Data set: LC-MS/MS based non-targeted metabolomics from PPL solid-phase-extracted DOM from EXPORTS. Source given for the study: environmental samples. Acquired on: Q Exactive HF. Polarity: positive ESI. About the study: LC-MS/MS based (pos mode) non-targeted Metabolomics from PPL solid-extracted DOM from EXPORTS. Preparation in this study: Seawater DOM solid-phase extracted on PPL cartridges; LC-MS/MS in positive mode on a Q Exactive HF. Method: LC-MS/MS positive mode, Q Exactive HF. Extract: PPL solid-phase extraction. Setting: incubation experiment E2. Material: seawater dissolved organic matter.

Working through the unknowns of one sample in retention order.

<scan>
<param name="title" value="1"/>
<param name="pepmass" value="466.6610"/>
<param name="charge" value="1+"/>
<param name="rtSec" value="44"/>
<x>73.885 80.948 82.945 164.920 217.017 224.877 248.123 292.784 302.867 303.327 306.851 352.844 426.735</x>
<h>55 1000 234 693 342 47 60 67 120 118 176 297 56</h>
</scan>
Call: Likely inorganic or metal-containing ion. (p = 0.65)

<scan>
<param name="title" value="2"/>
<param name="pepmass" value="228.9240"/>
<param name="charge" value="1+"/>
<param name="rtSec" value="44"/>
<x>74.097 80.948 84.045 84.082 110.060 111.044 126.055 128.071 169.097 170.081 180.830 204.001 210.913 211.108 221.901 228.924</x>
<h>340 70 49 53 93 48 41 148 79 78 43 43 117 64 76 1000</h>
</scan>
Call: Likely inorganic or metal-containing ion. A better scan would help confirm this. (p = 0.78)

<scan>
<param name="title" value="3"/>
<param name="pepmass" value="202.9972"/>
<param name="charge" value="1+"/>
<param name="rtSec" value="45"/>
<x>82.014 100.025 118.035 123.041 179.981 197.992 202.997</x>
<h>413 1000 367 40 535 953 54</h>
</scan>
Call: Reads as magnesium adduct ion (MgC4H7N2O4S+). (p = 0.50)
